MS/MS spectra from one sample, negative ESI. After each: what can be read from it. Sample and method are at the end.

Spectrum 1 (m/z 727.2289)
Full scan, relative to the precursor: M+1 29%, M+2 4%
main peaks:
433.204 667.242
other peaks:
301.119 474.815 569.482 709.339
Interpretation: Tentative formulas, best first: C23H44N4O20P- 0.59. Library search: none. Elutes at 1706 s. Energy setting: 35.

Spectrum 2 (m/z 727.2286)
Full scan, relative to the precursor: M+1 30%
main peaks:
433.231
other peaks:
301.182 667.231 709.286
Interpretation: Tentative formulas, best first: C29H43O21- 0.70. If right, neutral C29H44O21, [M-H]-. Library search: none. Elutes at 1708 s. Energy setting: 35.

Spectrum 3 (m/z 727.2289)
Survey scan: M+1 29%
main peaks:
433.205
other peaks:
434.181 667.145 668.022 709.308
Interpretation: Tentative formulas, best first: C23H44N4O20P- 0.29. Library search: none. Elutes at 1712 s. Energy setting: 35.

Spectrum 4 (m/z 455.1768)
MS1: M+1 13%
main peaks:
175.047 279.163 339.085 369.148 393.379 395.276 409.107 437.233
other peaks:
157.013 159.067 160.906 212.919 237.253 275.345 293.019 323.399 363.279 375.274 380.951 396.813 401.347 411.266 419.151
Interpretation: Ion formula probably C18H31O13-. This ion alone may not settle the call. Much of the strong signal is not assigned to this ion. Elutes at 1727 s. Energy setting: 35.

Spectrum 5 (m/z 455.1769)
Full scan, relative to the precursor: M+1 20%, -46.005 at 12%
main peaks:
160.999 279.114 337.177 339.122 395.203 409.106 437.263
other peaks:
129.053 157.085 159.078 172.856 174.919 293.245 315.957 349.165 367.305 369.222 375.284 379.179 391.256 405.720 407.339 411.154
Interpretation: Ion formula probably C18H31O13-. This ion alone may not settle the call. Much of the strong signal is not assigned to this ion. Elutes at 1729 s. Energy setting: 35.

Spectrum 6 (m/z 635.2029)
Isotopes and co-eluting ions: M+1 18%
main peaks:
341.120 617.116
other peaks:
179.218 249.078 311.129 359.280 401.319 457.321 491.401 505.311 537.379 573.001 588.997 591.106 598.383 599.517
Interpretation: Tentative formulas, best first: C23H39O20- 0.38; C36H31N2O9- 0.24. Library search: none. Elutes at 1742 s. Energy setting: 35.

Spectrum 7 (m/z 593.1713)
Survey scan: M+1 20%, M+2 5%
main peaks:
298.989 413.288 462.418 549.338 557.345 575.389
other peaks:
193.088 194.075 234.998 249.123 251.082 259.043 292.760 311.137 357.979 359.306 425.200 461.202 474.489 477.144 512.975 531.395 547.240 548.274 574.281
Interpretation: Ion formula probably C24H33O17-. Much of the strong signal is not assigned to this ion. Elutes at 1744 s. Energy setting: 35.

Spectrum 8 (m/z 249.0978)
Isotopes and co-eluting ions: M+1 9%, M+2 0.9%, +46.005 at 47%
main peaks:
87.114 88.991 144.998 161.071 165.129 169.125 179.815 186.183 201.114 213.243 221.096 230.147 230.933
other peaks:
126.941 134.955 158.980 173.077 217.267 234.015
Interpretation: Ion formula probably C10H17O7-. Much of the strong signal is not assigned to this ion. Elutes at 1746 s. Energy setting: 35.

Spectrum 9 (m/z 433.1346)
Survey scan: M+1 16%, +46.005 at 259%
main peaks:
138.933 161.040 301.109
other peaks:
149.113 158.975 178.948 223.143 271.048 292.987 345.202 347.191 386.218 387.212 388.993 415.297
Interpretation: Ion formula probably C18H25O12-. A better scan would help confirm this. Estimated probability 0.80. Elutes at 1756 s. Energy setting: 35.
Assigned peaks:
  m/z 301.109 C17H17O5- loss of CH8O7

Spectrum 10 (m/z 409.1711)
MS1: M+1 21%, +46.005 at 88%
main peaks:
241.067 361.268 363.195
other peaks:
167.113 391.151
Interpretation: Ion formula C17H29O11-; adduct and structure open. A better scan would help confirm this. Much of the strong signal is not assigned to this ion. Elutes at 1765 s. Energy setting: 35.

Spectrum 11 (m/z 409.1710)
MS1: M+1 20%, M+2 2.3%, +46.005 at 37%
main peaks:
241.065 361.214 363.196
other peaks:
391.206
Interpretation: Ion formula probably C17H29O11-. A better scan would help confirm this. Much of the strong signal is not assigned to this ion. Elutes at 1768 s. Energy setting: 35.

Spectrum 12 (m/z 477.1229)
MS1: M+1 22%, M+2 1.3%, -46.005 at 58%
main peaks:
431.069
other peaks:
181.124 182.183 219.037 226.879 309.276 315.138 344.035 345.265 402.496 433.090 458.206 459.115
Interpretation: Tentative formulas, best first: C23H23ClFN2O6- 0.15. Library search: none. Elutes at 1772 s. Energy setting: 35.

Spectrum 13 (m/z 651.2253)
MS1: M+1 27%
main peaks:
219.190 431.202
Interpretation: Tentative formulas, best first: C40H32FN4O2S- 0.87. If right, neutral C40H33FN4O2S, [M-H]-. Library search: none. Elutes at 1775 s. Energy setting: 35.

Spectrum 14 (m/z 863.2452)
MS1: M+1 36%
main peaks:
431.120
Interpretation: Ion formula probably C36H47O24-. Class: Prenol lipids. Estimated probability 0.86. Elutes at 1782 s. Energy setting: 35.
Assigned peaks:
  m/z 431.120 C18H23O12-

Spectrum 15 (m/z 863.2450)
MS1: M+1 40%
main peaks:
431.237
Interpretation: Ion formula probably C36H47O24-. A better scan would help confirm this. Estimated probability 0.84. Elutes at 1787 s. Energy setting: 35.
Assigned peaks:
  m/z 431.237 C32H31O-

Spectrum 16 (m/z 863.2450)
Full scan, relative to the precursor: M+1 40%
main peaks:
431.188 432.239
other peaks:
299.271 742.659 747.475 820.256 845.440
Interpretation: Ion formula probably C36H47O24-. A better scan would help confirm this. Estimated probability 0.84. Elutes at 1787 s. Energy setting: 35.
Assigned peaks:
  m/z 431.188 C27H27O5-

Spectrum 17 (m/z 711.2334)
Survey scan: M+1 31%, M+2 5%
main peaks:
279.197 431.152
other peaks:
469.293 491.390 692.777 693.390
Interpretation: Tentative formulas, best first: C42H35N2O9- 0.21. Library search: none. Elutes at 1790 s. Energy setting: 35.

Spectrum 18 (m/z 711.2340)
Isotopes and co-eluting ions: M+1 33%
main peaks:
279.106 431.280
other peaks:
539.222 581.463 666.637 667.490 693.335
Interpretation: Tentative formulas, best first: C23H44N4O19P- 0.17. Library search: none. Elutes at 1802 s. Energy setting: 35.

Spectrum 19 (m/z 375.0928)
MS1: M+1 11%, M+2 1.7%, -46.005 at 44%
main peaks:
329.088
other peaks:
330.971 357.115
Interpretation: Ion formula probably C15H19O11-. Estimated probability 0.64. Elutes at 1825 s. Energy setting: 35.
Assigned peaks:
  m/z 329.088 C14H17O9- loss of CH2O2

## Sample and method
Listed for the study as a whole: Petroselinum crispum, blank sample
MS platform: LTQ-FT (Thermo Fisher Scientific)
Sample: tissue: root; cultivar: Paramount; treatment: cultivation shelf grown, 15N labeled
Dataset: LC-MS analysis of parsley
